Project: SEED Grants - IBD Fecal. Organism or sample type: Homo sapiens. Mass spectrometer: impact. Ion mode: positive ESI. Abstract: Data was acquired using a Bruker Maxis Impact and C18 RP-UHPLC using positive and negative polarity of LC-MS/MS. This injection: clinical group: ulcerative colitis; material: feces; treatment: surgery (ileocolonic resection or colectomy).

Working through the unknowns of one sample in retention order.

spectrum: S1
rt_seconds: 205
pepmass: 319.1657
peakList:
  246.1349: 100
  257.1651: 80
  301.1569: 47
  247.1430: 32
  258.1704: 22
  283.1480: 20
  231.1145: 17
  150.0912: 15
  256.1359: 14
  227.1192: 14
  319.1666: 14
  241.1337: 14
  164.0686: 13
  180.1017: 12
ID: Best ion formula, uncertain: C17H23N2O4+. Confidence 0.71.
Annotated peaks: 150.0912: C9H12NO+; 180.1017: C10H14NO2+; 227.1192: C14H15N2O+; 231.1145: C13H15N2O2+; 241.1337: C15H17N2O+; 247.1430: C14H19N2O2+; 257.1651: C16H21N2O+; 301.1569: C17H21N2O3+; 319.1666: precursor

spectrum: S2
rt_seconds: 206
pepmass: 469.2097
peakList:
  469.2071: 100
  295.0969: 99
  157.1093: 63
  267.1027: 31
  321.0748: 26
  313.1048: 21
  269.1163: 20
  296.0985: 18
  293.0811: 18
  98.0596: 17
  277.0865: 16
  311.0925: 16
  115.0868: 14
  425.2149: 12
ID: C24H29N4O6+; most likely C24H28N4O6 as [M+H]+. No structure assigned. Confidence 0.84.
Annotated peaks: 98.0596: C5H8NO+; 115.0868: C5H11N2O+; 157.1093: C6H13N4O+; 267.1027: C17H15O3+; 277.0865: C18H13O3+; 293.0811: C18H13O4+; 295.0969: C18H15O4+; 311.0925: C18H15O5+; 313.1048: C16H15N3O4+•; 469.2071: precursor

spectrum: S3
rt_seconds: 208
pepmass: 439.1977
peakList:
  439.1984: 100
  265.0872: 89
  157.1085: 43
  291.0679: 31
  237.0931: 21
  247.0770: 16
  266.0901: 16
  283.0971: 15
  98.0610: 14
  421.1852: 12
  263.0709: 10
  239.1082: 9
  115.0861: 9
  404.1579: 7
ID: Tentatively NC(N)=NCCCCNC(=O)C1c2cc(C=CC(=O)O)ccc2OC1c1ccc(O)cc1 or a related isomer (C23H26N4O5, [M+H]+). Confidence 0.51.
Structure candidates for C23H26N4O5 [M+H]+, most likely first: NC(N)=NCCCCNC(=O)C1c2cc(C=CC(=O)O)ccc2OC1c1ccc(O)cc1, p=0.38; NC(N)=NCCCCNC(=O)C=Cc1ccc2c(c1)C(C(=O)O)C(c1ccc(O)cc1)O2, p=0.07; N=C(N)NCCCCNC(=O)C1C(=Cc2ccc(O)cc2)C(=O)OC1c1ccc(O)cc1 (in silico), p=0.03; something else, p=0.52
Annotated peaks: 98.0610: C5H8NO+; 115.0861: C5H11N2O+; 157.1085: C6H13N4O+; 239.1082: C16H15O2+; 247.0770: C17H11O2+; 263.0709: C17H11O3+; 265.0872: C17H13O3+; 283.0971: C17H15O4+; 421.1852: C23H25N4O4+; 439.1984: precursor

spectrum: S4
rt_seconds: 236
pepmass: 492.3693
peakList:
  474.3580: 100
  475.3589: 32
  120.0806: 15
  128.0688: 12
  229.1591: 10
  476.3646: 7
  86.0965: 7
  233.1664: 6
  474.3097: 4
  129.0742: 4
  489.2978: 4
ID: C29H50NO5+; most likely C29H49NO5 as [M+H]+. No structure assigned. Confidence 0.88.
Annotated peaks: 86.0965: C5H12N+; 120.0806: C8H10N+; 229.1591: C16H21O+; 474.3580: C29H48NO4+

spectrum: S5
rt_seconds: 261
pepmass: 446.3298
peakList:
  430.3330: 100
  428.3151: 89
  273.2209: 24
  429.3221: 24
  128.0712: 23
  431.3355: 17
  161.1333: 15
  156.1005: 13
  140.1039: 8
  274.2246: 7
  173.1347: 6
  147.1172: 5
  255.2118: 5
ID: Composition C27H44NO4+; not identified further. Likely class: Steroids and steroid derivatives. Confidence 0.99.
Annotated peaks: 128.0712: C6H10NO2+; 147.1172: C11H15+; 161.1333: C12H17+; 255.2118: C19H27+; 273.2209: C19H29O+; 428.3151: C27H42NO3+; 429.3221: C27H43NO3+•

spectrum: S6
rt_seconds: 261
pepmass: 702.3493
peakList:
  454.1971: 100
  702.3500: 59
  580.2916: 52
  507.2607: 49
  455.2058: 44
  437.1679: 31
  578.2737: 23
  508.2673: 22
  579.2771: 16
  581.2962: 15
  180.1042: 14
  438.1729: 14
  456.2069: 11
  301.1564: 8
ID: No formula scored well. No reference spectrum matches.

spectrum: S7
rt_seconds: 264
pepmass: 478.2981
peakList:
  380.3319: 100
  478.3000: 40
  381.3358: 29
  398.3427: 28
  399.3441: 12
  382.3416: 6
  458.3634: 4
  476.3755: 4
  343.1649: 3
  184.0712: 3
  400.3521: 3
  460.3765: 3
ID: Best ion formula, uncertain: C27H44NO4S+. Confidence 0.63.
Annotated peaks: 380.3319: C27H42N+; 398.3427: C27H44NO+; 478.3000: precursor

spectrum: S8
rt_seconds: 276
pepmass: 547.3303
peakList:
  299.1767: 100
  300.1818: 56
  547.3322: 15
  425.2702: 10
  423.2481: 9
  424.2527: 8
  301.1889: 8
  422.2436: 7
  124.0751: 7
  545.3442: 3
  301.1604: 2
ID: C32H43N4O4+; most likely C32H42N4O4 as [M+H]+. No structure assigned. Confidence 0.80.
Annotated peaks: 124.0751: C7H10NO+; 299.1767: C18H23N2O2+; 301.1889: C13H25N4O4+; 422.2436: C25H32N3O3+; 547.3322: precursor
